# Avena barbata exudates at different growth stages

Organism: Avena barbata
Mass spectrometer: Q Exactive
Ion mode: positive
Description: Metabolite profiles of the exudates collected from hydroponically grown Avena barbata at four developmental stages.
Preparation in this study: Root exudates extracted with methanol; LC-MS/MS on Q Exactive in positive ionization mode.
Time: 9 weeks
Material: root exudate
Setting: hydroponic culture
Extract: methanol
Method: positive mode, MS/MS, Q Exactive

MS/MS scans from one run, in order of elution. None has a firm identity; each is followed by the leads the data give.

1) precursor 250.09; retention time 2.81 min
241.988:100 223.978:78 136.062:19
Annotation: Likely inorganic or metal-containing ion.

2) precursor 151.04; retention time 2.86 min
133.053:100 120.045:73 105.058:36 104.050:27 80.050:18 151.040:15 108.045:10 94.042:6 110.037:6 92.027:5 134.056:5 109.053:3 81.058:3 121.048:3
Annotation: Unassigned.

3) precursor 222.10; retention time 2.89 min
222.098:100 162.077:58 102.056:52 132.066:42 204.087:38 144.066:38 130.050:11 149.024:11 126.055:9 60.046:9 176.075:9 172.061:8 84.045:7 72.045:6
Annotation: By mass alone: 144.066 C6H10NO3+, 102.056 C4H8NO2+, 84.045 C4H6NO+, 72.045 C3H6NO+.

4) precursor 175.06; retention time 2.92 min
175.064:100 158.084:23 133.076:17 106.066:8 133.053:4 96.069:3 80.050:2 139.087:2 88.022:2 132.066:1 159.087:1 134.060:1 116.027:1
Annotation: By mass alone: 106.066 C7H8N+, 80.050 C5H6N+.

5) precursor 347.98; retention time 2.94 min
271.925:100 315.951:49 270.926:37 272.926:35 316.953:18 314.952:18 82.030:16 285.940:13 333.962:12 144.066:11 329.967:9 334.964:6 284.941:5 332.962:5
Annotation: Likely inorganic or metal-containing ion.

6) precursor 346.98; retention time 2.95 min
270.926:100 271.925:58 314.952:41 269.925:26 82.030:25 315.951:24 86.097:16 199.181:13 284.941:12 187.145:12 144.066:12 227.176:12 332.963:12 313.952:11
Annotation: Likely inorganic or metal-containing ion.

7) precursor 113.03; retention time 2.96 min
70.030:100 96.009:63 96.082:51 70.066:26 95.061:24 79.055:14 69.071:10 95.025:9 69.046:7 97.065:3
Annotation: Not annotated.

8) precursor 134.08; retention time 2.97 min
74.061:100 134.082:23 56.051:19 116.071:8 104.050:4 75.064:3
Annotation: By mass alone: 116.071 C5H10NO2+.

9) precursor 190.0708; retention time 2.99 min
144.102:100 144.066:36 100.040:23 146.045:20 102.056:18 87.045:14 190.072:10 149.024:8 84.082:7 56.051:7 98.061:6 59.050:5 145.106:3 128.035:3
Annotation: By mass alone: 144.066 C6H10NO3+, 102.056 C4H8NO2+, 100.040 C4H6NO2+, 98.061 C5H8NO+, 87.045 C4H7O2+, 84.082 C5H10N+, 59.050 C3H7O+, 56.051 C3H6N+.

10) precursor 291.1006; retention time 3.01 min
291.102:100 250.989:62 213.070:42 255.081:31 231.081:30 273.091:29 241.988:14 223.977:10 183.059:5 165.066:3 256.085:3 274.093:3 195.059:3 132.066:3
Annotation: No confident match or formula.

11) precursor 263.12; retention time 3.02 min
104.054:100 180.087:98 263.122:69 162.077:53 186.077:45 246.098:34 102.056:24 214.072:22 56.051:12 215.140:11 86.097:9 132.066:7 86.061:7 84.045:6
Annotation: By mass alone: 132.066 C5H10NO3+, 102.056 C4H8NO2+, 86.097 C5H12N+, 86.061 C4H8NO+, 84.045 C4H6NO+, 56.051 C3H6N+.

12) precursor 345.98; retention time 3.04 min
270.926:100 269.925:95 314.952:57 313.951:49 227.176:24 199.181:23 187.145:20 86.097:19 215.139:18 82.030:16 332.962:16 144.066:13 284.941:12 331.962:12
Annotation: By mass alone: 144.066 C6H10NO3+, 86.097 C5H12N+, 82.030 C4H4NO+. Often a marker: 86.097 (leucine or isoleucine immonium); isomers are possible.

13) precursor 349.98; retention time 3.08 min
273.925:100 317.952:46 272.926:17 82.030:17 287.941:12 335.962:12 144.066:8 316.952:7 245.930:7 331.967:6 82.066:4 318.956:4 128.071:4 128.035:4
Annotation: Likely inorganic or metal-containing ion.

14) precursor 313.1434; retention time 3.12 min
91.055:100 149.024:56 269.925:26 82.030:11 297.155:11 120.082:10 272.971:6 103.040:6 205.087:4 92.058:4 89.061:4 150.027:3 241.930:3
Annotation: By mass alone: 120.082 C8H10N+, 103.040 C4H7O3+, 91.055 C7H7+, 82.030 C4H4NO+. Often a marker: 91.055 (benzyl or tropylium); isomers are possible. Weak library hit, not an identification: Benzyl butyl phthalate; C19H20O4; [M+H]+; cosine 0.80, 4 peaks.

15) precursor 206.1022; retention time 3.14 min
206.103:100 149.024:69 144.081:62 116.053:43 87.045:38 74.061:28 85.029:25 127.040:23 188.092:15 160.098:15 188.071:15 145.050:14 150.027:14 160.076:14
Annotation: By mass alone: 160.098 C7H14NO3+, 144.081 C10H10N+, 87.045 C4H7O2+, 85.029 C4H5O2+, 74.061 C3H8NO+.

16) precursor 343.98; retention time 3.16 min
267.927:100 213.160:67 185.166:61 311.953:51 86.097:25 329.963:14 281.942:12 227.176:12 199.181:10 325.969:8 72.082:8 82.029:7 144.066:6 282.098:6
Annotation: By mass alone: 86.097 C5H12N+, 82.029 C4H4NO+, 72.082 C4H10N+.

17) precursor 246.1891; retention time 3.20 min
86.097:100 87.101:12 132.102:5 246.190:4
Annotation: By mass alone: 86.097 C5H12N+. Often a marker: 86.097 (leucine or isoleucine immonium); isomers are possible.

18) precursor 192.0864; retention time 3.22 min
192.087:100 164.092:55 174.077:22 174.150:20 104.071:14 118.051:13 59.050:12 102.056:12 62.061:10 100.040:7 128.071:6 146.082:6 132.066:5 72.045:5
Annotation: By mass alone: 146.082 C6H12NO3+, 132.066 C5H10NO3+, 128.071 C6H10NO2+, 118.051 C4H8NO3+, 104.071 C4H10NO2+, 102.056 C4H8NO2+, 100.040 C4H6NO2+, 72.045 C3H6NO+, 62.061 C2H8NO+.

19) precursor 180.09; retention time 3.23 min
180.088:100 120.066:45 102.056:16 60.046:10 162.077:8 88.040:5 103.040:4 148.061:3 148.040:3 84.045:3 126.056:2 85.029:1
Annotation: By mass alone: 60.046 C2H6NO+.

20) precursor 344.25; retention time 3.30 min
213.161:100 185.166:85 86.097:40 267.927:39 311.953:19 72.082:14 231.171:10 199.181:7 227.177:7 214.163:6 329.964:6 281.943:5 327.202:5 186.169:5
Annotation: By mass alone: 86.097 C5H12N+, 72.082 C4H10N+.

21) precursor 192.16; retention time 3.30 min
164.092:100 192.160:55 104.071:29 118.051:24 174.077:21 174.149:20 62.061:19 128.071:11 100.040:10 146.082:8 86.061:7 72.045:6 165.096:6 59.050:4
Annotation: By mass alone: 104.071 C4H10NO2+, 62.061 C2H8NO+.

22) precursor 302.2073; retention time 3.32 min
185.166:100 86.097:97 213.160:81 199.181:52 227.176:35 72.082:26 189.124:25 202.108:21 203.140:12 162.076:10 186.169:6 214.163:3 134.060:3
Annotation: By mass alone: 86.097 C5H12N+, 72.082 C4H10N+. Often a marker: 86.097 (leucine or isoleucine immonium); isomers are possible.

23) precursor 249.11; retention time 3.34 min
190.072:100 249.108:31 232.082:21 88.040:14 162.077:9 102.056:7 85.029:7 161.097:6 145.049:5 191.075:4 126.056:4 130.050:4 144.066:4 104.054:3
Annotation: By mass alone: 102.056 C4H8NO2+, 88.040 C3H6NO2+, 85.029 C4H5O2+.

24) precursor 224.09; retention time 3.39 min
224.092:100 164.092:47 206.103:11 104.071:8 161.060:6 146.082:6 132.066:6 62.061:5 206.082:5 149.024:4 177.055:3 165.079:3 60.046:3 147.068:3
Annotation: By mass alone: 146.082 C6H12NO3+, 132.066 C5H10NO3+, 104.071 C4H10NO2+.

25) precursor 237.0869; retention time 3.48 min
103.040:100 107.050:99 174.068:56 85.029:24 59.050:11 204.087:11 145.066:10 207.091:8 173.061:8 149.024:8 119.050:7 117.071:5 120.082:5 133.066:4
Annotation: By mass alone: 107.050 C7H7O+, 103.040 C4H7O3+, 85.029 C4H5O2+.

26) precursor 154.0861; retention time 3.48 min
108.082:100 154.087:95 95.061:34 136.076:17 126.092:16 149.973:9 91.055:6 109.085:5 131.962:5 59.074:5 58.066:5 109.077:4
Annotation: By mass alone: 136.076 C8H10NO+, 126.092 C7H12NO+, 108.082 C7H10N+, 95.061 C5H7N2+, 91.055 C7H7+. Often a marker: 136.076 (tyrosine immonium); isomers are possible.

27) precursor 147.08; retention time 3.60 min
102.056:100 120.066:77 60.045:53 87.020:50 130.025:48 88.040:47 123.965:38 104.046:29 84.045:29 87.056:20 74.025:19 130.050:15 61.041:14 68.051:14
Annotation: No confident match or formula.

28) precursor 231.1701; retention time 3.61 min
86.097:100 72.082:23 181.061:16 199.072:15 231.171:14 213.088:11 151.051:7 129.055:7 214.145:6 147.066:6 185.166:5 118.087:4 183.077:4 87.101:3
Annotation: By mass alone: 129.055 C6H9O3+, 86.097 C5H12N+, 72.082 C4H10N+. Often a marker: 86.097 (leucine or isoleucine immonium); isomers are possible. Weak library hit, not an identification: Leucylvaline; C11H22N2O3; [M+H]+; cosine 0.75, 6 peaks.

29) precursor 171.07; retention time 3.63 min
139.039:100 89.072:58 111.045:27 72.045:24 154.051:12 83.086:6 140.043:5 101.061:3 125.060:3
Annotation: By mass alone: 83.086 C6H11+.
